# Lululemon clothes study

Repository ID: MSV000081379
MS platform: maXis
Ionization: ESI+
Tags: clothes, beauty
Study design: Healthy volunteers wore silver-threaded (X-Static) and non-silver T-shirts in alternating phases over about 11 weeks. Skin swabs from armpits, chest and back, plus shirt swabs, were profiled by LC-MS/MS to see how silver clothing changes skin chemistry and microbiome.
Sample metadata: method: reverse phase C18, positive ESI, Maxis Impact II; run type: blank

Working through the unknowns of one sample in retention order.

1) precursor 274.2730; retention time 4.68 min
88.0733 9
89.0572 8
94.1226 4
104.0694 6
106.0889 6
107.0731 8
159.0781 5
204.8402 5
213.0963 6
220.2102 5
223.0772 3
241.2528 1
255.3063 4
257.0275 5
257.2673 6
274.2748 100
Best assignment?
Ion formula probably C16H36NO2+. This scan alone may not settle the call.

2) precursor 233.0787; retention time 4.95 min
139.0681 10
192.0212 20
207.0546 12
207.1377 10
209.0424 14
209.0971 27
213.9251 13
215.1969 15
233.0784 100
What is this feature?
Ion formula probably C11H14NaO4+. This scan alone may not settle the call.

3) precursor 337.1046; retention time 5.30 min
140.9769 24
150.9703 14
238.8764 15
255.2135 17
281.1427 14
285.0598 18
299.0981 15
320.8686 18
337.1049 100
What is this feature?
Ion formula probably C18H18NaO5+. This ion alone may not settle the call.

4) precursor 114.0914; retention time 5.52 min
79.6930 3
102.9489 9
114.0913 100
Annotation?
Ion formula C6H12NO+; adduct and structure open. This scan alone may not settle the call.

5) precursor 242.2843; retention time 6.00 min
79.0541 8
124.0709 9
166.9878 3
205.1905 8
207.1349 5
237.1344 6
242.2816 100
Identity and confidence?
Ion formula probably C16H36N+.

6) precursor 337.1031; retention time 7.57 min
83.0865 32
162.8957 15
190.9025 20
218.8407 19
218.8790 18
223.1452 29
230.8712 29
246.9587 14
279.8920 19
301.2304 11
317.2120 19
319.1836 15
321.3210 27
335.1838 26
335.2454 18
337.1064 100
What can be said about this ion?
Ion formula probably C18H18NaO5+. This ion alone may not settle the call. Some main peaks are unassigned, so the spectrum may be mixed.

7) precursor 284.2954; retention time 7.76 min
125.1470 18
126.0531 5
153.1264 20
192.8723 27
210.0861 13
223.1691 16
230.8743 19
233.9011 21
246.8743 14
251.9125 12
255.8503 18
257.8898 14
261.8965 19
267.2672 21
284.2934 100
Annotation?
Ion formula probably C18H38NO+. This scan alone may not settle the call.

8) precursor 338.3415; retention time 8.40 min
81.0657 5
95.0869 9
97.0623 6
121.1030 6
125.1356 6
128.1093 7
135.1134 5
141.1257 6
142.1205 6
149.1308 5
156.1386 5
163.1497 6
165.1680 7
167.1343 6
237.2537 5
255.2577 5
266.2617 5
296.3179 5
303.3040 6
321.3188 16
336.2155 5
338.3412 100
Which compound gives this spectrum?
A weak lead: FA 22:1 amide, C22H43NO, [M+H]+.

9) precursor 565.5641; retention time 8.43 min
115.1128 13 C7H15O+
203.0933 15
281.2884 20
281.7940 11
282.2422 12 C17H32NO2+
282.2766 78 C18H36NO+
283.2841 36
285.2916 13 C17H37N2O+
299.3080 16 C18H39N2O+
300.3134 16
301.3062 17
309.3385 24
310.2722 10 C19H36NO2+
310.3070 43 C20H40NO+
313.3151 10
327.3424 43
442.3007 15
476.6630 12
482.3670 14
538.4460 12
561.4030 19
565.5629 100 C36H73N2O2+ precursor
What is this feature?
[M+H]+ of C36H72N2O2; a weak lead is N-[2-(hexadecanoylamino)ethyl]octadecanamide, CCCCCCCCCCCCCCCCCC(=O)NCCNC(=O)CCCCCCCCCCCCCCC or something close to it. This scan alone may not settle the call.
Possible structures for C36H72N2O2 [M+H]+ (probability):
- 0.69 N-[2-(hexadecanoylamino)ethyl]octadecanamide, CCCCCCCCCCCCCCCCCC(=O)NCCNC(=O)CCCCCCCCCCCCCCC
- 0.31 not listed

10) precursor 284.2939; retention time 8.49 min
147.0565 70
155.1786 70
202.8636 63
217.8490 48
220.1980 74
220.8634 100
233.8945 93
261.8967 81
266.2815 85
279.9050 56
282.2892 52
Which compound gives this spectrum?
Ion C18H38NO+, likely [M+H]+ of C18H37NO; structure open.

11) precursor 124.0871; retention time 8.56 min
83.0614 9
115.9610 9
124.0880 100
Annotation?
Ion formula probably C6H10N3+.

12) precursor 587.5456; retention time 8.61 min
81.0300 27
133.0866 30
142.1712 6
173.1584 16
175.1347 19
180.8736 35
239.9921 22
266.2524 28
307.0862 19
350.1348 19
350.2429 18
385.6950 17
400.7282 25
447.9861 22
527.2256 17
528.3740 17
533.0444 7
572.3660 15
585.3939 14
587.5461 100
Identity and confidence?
Ion formula C36H72N2NaO2+; adduct and structure open. This ion alone may not settle the call. Some main peaks are unassigned, so the spectrum may be mixed.

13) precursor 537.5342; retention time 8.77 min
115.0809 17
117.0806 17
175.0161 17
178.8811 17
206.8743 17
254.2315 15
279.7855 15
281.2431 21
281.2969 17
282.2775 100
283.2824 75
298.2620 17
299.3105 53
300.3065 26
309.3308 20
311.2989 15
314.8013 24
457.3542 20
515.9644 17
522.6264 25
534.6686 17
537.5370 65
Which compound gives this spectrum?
Ion formula probably C34H69N2O2+. This scan alone may not settle the call. Some main peaks are unassigned, so the spectrum may be mixed.

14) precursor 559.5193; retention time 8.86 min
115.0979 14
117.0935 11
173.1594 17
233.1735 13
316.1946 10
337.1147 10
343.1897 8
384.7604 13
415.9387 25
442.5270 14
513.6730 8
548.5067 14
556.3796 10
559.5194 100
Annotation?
Ion formula probably C34H68N2NaO2+. This ion alone may not settle the call.

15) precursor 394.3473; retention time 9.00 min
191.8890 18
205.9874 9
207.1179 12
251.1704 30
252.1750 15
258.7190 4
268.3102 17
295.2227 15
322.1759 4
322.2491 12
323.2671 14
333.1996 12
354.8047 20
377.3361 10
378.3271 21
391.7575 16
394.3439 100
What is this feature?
Ion formula probably C28H44N+. This scan alone may not settle the call.

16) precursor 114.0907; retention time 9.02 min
96.0840 20
97.0664 22 C6H9O+ (NH3 lost)
114.0927 100 C6H12NO+ precursor
Which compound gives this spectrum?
Ion formula C6H12NO+; adduct and structure open. This scan alone may not settle the call.

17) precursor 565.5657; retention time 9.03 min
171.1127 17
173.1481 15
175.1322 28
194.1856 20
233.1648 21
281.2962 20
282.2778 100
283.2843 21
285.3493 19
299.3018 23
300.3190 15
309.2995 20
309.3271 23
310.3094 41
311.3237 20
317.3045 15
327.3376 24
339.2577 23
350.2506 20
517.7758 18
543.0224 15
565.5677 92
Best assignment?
Ion formula probably C36H73N2O2+.

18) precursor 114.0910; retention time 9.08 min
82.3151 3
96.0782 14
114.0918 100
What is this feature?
Ion formula C6H12NO+; adduct and structure open. This scan alone may not settle the call.

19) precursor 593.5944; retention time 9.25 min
117.0918 10 C6H13O2+
166.1300 7
175.1326 6
190.9059 6
233.1684 6
257.0259 11
264.1355 5
291.2199 12
299.3197 8
309.3295 25 C20H41N2+
310.3116 100 C20H40NO+
311.3144 32
311.3560 6
327.3408 22 C20H43N2O+
337.1783 8
338.3751 6 C23H48N+
365.1394 7
365.2155 7
425.7575 6
468.7416 7
545.1187 6
593.6000 69
Which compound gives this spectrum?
Ion formula probably C38H77N2O2+.
Possible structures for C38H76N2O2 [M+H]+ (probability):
- 0.48 CCCCCCCCCCCCCCCCCC(=O)NCCNC(=O)CCCCCCCCCCCCCCCCC
- 0.52 not listed

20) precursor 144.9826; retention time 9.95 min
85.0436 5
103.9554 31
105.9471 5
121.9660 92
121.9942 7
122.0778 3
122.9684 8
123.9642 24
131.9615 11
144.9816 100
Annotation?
Likely inorganic or metal-containing ion.

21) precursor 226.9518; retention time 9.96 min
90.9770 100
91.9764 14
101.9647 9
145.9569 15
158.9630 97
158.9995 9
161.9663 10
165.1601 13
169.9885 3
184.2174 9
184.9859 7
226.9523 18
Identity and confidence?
Likely inorganic or metal-containing ion.

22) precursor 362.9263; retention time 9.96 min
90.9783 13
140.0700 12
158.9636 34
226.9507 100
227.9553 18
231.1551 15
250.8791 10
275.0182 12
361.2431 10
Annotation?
Likely inorganic or metal-containing ion.
